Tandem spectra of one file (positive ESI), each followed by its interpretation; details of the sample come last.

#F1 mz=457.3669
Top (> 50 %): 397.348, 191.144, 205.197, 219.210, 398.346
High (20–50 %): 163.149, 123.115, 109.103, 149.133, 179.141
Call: Small ions: 163.149 C12H19+. No formula scored well. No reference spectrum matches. Elutes at 9.0 min.

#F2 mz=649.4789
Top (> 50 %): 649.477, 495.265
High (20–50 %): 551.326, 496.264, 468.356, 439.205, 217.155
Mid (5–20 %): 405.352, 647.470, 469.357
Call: No formula scored well. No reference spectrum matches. Elutes at 9.6 min.

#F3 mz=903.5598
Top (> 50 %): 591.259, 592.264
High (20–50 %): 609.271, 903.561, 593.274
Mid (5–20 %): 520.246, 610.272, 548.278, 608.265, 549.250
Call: Likely formula C55H74N4O7 ([M+H]+, ion C55H75N4O7+). Likely class: Tetrapyrroles and derivatives. Confidence 0.86. Elutes at 9.9 min.
Peaks:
- 548.278 C36H38NO4+
- 549.250 C33H33N4O4+
- 591.259 C35H35N4O5+
- 593.274 C35H37N4O5+
- 608.265 C37H38NO7+
- 609.271 C35H37N4O6+

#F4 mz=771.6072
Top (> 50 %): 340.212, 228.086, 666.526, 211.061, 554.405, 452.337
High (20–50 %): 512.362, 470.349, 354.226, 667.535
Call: Likely formula C43H79NO9 ([M+NH4]+, ion C43H83N2O9+). Confidence 0.77. Elutes at 9.2 min.
Peaks:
- 211.061 C10H11O5+
- 228.086 C10H14NO5+
- 340.212 C18H30NO5+
- 354.226 C19H32NO5+
- 452.337 C26H46NO5+
- 470.349 C26H48NO6+
- 554.405 C31H56NO7+
- 666.526 C39H72NO7+
- 667.535 C39H73NO7+•

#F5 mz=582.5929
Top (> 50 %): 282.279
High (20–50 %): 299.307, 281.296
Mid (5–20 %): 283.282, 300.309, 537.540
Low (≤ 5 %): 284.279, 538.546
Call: [M+NH4]+ of C36H72N2O2; probably N-[2-(hexadecanoylamino)ethyl]octadecanamide, CCCCCCCCCCCCCCCCCC(=O)NCCNC(=O)CCCCCCCCCCCCCCC or a near isomer. Confidence 0.71. Elutes at 10.4 min.
Ranked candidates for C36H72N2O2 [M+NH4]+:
- N-[2-(hexadecanoylamino)ethyl]octadecanamide, CCCCCCCCCCCCCCCCCC(=O)NCCNC(=O)CCCCCCCCCCCCCCC 0.71
- other 0.29
Peaks:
- 281.296 C18H37N2+
- 282.279 C18H36NO+
- 299.307 C18H39N2O+

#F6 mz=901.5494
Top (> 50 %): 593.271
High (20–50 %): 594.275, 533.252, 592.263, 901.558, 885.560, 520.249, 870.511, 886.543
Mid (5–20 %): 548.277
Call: Tentative composition C55H73N4O7+. A better scan would help confirm this. Elutes at 9.7 min.

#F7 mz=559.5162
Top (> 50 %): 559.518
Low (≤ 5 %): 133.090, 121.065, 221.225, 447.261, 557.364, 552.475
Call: Ion formula C34H68N2NaO2+; adduct and structure open. This ion alone may not settle the call. Elutes at 10.4 min.

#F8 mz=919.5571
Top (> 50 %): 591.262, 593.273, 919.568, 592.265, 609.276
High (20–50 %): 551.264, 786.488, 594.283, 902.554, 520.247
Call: Likely formula C55H74N4O8 ([M+H]+, ion C55H75N4O8+). A better scan would help confirm this. Confidence 0.71. Elutes at 9.1 min.
Peaks:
- 520.247 C34H34NO4+
- 591.262 C35H35N4O5+
- 592.265 C32H38N3O8+
- 593.273 C35H37N4O5+
- 902.554 C55H74N4O7+•
- 919.568 precursor

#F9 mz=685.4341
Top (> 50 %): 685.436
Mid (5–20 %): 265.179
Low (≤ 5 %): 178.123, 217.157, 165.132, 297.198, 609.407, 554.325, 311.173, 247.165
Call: Ion formula C42H63NaO4P+; adduct and structure open. This ion alone may not settle the call. Elutes at 10.2 min.

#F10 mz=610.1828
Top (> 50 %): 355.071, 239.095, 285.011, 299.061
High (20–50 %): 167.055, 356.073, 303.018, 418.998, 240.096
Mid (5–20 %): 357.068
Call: Reads as siloxane background ion. Confidence 0.95. Elutes at 10.1 min.

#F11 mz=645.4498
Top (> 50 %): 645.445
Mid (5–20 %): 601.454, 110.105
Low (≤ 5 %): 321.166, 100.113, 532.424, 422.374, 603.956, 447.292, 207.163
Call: Tentative composition C40H62NaO5+. This ion alone may not settle the call. Elutes at 10.0 min.

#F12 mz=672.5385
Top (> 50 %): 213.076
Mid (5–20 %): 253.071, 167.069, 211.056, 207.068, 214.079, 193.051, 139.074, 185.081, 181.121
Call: Tentative composition C38H74NO8+. Confidence 0.72. Elutes at 9.3 min.
Peaks:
- 167.069 C9H11O3+
- 181.121 C11H17O2+
- 185.081 C9H13O4+
- 213.076 C10H13O5+
- 253.071 C12H13O6+

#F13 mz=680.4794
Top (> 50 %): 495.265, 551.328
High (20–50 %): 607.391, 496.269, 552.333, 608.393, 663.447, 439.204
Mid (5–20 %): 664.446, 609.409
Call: Likely Tris(2,4-di-tert-butylphenyl)phosphate, CC(C)(C)c1ccc(OP(=O)(Oc2ccc(C(C)(C)C)cc2C(C)(C)C)Oc2ccc(C(C)(C)C)cc2C(C)(C)C)c(C(C)(C)C)c1 (C42H63O4P, [M+NH4]+). Confidence 0.79. Elutes at 10.3 min.
Ranked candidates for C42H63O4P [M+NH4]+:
- Tris(2,4-di-tert-butylphenyl)phosphate, CC(C)(C)c1ccc(OP(=O)(Oc2ccc(C(C)(C)C)cc2C(C)(C)C)Oc2ccc(C(C)(C)C)cc2C(C)(C)C)c(C(C)(C)C)c1 0.79
- other 0.21
Peaks:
- 439.204 C26H32O4P+
- 495.265 C30H40O4P+
- 551.328 C34H48O4P+
- 607.391 C38H56O4P+ loss of C4H11N
- 664.446 C41H63NO4P+ loss of CH4

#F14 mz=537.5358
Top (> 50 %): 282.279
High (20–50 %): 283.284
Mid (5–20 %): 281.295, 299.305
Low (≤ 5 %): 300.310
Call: [M+H]+ of C34H68N2O2; a weak lead is N-[2-(hexadecanoylamino)ethyl]hexadecanamide, CCCCCCCCCCCCCCCC(=O)NCCNC(=O)CCCCCCCCCCCCCCC or something close to it. Confidence 0.68. Elutes at 10.4 min.
Ranked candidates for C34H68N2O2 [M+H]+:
- N-[2-(hexadecanoylamino)ethyl]hexadecanamide, CCCCCCCCCCCCCCCC(=O)NCCNC(=O)CCCCCCCCCCCCCCC 0.68
- other 0.32
Peaks:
- 281.295 C18H37N2+
- 282.279 C18H36NO+
- 299.305 C18H39N2O+

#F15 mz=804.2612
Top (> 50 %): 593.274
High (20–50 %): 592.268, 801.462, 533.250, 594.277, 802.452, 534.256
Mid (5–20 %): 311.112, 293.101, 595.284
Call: Reads as siloxane background ion. A better scan would help confirm this. Confidence 0.93. Elutes at 9.0 min.

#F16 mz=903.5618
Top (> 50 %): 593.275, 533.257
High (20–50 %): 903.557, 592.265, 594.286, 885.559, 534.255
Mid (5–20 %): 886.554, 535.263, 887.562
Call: Tentative composition C55H75N4O7+. Confidence 0.63. Elutes at 9.2 min.
Peaks:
- 533.257 C33H33N4O3+
- 592.265 C35H36N4O5+•
- 593.275 C35H37N4O5+
- 594.286 C37H40NO6+
- 903.557 precursor

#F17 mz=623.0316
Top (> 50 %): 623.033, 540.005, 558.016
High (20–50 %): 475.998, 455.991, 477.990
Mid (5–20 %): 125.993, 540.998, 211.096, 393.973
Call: No formula scored well. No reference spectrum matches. Elutes at 9.6 min.

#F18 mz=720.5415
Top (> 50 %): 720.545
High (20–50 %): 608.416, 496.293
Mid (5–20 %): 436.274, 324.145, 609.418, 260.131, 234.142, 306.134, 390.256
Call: No formula scored well. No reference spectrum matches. Elutes at 9.8 min.

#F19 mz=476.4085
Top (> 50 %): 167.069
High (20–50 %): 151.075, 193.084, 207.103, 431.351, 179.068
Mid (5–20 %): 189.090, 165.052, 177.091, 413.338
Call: Tentative composition C30H54NO3+. A better scan would help confirm this. Confidence 0.81. Elutes at 9.2 min.
Peaks:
- 151.075 C9H11O2+
- 167.069 C9H11O3+
- 177.091 C11H13O2+
- 189.090 C12H13O2+
- 431.351 C28H47O3+ loss of C2H7N

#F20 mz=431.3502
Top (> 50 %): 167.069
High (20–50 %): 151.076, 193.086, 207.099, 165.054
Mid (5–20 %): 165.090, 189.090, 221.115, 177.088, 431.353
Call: Likely formula C28H46O3 ([M+H]+, ion C28H47O3+). Confidence 0.72. Elutes at 9.2 min.
Ranked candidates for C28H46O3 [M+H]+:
- CC1=C(C)C2=C(CCC(C)(CCCC(C)CCCC(C)CCCC(C)C)O2)C(=O)C1=O 0.11
- CC(=CCC1=C(O)C(C)=C(C)C(=O)C1=O)CCCC(C)CCCC(C)CCCC(C)C 0.06
- Cc1c(O)cc2c(c1C)OC(C)(CCCC(C)CCCC(C)CCCC(C)C)CC2=O 0.05
- Cc1c(O)cc2c(c1C=O)OC(C)(CCCC(C)CCCC(C)CCCC(C)C)CC2 0.03
- other 0.75
Peaks:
- 151.076 C9H11O2+
- 165.054 C9H9O3+
- 167.069 C9H11O3+
- 193.086 C11H13O3+
- 431.353 precursor

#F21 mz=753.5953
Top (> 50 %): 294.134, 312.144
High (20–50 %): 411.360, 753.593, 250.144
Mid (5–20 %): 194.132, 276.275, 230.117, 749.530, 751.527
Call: Tentatively the lipid HexCer 37:4;O2 (C43H77NO8, [M+NH4]+). A better scan would help confirm this. Confidence 0.69. Elutes at 9.3 min.
Peaks:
- 230.117 C14H16NO2+
- 250.144 C14H20NO3+
- 294.134 C15H20NO5+
- 312.144 C15H22NO6+
- 411.360 C29H47O+
- 753.593 precursor

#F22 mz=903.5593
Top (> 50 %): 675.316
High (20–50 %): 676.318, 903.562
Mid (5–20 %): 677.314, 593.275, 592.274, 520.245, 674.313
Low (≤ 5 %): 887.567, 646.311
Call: Likely formula C55H74N4O7 ([M+H]+, ion C55H75N4O7+). A better scan would help confirm this. Confidence 0.77. Elutes at 10.3 min.
Ranked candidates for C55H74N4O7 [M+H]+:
- CCC1=C(C)C2=NC1=CC1=C(C)C3=C(O)C(O)(C(=O)OC)C(=C4NC(=CC5=NC(=C2)C(C(C)=O)=C5C)C(C)C4CCC(=O)OCC=C(C)CCCC(C)CCCC(C)CCCC(C)C)C3=N1 0.05
- C=Cc1c(C)c2cc3nc(c4c5nc(cc6[nH]c(cc1[nH]2)c(C)c6CC)C(C)=C5C(=O)OC4(O)C(=O)OC)C(CCC(=O)OCC=C(C)CCCC(C)CCCC(C)CCCC(C)C)C3C 0.05
- other 0.90
Peaks:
- 593.275 C35H37N4O5+
- 674.313 C42H44NO7+
- 675.316 C40H43N4O6+
- 903.562 precursor

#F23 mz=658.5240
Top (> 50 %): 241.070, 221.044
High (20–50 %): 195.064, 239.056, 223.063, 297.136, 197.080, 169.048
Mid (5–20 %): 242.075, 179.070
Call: Tentative composition C37H72NO8+. Confidence 0.55. Elutes at 9.2 min.
Peaks:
- 179.070 C10H11O3+
- 195.064 C10H11O4+
- 197.080 C10H13O4+
- 221.044 C11H9O5+
- 241.070 C11H13O6+

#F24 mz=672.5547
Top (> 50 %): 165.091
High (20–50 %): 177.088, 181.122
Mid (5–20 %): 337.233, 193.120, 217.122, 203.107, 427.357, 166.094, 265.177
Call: Tentative composition C42H74NO5+. A better scan would help confirm this. Confidence 0.79. Elutes at 9.6 min.
Peaks:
- 165.091 C10H13O2+
- 181.122 C11H17O2+
- 203.107 C13H15O2+
- 217.122 C14H17O2+
- 427.357 C29H47O2+

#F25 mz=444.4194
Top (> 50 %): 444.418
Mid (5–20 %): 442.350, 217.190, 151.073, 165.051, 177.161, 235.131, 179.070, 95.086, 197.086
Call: Tentative composition C30H54NO+. A better scan would help confirm this. Elutes at 9.0 min.

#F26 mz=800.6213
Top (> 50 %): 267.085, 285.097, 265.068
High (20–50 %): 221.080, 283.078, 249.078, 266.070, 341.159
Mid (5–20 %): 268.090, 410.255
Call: No formula scored well. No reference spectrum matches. Elutes at 9.8 min.

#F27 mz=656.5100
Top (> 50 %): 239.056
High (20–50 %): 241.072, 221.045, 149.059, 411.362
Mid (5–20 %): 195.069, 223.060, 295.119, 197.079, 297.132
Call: Tentative composition C37H70NO8+. Elutes at 9.1 min.

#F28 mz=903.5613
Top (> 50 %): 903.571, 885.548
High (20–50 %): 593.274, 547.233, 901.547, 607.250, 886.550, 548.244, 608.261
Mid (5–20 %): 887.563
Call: Likely formula C55H74N4O7 ([M+H]+, ion C55H75N4O7+). Confidence 0.78. Elutes at 9.5 min.
Peaks:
- 547.233 C33H31N4O4+
- 548.244 C35H34NO5+
- 593.274 C35H37N4O5+
- 608.261 C37H38NO7+
- 885.548 C55H73N4O6+ loss of H2O
- 903.571 precursor

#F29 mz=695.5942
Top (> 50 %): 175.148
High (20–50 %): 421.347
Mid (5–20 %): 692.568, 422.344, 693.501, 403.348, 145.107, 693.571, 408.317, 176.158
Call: Tentative composition C46H79O4+. Confidence 0.58. Elutes at 10.2 min.
Peaks:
- 175.148 C13H19+
- 421.347 C30H45O+

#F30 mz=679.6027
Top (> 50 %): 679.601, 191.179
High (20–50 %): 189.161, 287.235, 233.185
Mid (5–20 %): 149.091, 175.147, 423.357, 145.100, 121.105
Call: Tentative composition C46H79O3+. Some main peaks are unassigned, so the spectrum may be mixed. Elutes at 10.4 min.

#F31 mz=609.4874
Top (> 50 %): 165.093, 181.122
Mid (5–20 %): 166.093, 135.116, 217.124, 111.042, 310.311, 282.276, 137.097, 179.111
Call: Tentative composition C40H65O4+. A better scan would help confirm this. Some main peaks are unassigned, so the spectrum may be mixed. Elutes at 9.6 min.

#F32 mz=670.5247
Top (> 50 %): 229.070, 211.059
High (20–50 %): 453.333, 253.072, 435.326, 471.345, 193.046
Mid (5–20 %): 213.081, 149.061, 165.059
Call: Tentative composition C38H72NO8+. A better scan would help confirm this. Elutes at 9.3 min.

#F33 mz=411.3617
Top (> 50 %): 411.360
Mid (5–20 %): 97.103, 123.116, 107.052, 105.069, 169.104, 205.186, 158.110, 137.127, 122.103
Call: Tentative composition C29H47O+. A better scan would help confirm this. Elutes at 9.2 min.

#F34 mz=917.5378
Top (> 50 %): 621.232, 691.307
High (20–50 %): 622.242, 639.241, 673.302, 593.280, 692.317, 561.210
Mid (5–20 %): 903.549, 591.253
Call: Likely formula C55H72N4O8 ([M+H]+, ion C55H73N4O8+). A better scan would help confirm this. Confidence 0.73. Elutes at 10.1 min.
Peaks:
- 621.232 C35H33N4O7+
- 622.242 C37H36NO8+
- 673.302 C40H41N4O6+
- 692.317 C40H44N4O7+•

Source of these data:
Species: Atta texana
Acquired on: maXis
Study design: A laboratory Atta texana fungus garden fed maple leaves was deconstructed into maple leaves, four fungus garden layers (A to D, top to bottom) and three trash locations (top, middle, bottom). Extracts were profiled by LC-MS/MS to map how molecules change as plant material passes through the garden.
Sample metadata: method: C18 reversed phase LC, maXis Q-TOF, ESI positive; material: fungus garden; extract: dichloromethane-methanol (2:1); setting: fungus garden layer D
Data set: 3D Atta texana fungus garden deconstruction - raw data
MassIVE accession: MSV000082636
